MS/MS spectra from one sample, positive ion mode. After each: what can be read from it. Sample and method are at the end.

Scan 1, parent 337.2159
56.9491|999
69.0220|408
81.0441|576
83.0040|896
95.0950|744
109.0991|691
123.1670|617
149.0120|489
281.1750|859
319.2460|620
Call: Formula: undetermined. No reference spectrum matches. Observed at 17.4 min.

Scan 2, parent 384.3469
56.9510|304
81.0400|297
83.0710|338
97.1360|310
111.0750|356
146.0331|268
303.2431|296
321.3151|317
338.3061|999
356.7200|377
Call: Ion formula probably C23H46NO3+. Some main peaks are unassigned, so the spectrum may be mixed. Observed at 17.4 min.

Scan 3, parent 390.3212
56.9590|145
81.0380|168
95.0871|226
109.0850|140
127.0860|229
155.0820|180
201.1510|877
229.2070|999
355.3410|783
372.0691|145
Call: Formula: undetermined. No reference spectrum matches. Observed at 17.4 min.

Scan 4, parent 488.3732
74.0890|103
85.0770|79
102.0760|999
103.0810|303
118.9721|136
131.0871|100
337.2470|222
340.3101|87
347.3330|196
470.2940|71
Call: Ion formula probably C30H50NO4+. Observed at 17.4 min.

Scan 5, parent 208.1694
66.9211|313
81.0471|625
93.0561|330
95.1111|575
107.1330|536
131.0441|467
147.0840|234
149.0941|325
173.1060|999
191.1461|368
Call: Ion formula C13H22NO+; adduct and structure open. This scan alone may not settle the call. Some main peaks are unassigned, so the spectrum may be mixed. Observed at 17.4 min.

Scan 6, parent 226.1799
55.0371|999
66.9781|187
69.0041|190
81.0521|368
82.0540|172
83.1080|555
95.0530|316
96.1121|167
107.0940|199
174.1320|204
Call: Ion formula probably C13H24NO2+. Some main peaks are unassigned, so the spectrum may be mixed. Observed at 17.4 min.

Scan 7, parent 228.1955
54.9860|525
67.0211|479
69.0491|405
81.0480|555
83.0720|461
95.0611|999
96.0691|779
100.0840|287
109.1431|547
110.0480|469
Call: Ion formula probably C13H26NO2+. Some main peaks are unassigned, so the spectrum may be mixed. Observed at 17.4 min.

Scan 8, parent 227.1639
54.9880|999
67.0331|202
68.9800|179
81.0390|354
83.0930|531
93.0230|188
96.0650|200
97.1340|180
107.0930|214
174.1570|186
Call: Ion formula C13H23O3+; adduct and structure open. This scan alone may not settle the call. Some main peaks are unassigned, so the spectrum may be mixed. Observed at 17.4 min.

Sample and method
Sample origin: Homo sapiens
Mass spectrometer: Orbitrap Eclipse
Sample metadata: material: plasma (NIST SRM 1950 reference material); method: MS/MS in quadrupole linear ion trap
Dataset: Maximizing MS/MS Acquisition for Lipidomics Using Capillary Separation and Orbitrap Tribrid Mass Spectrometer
Keywords: lipidomics, nanoLC, tribrid instrument
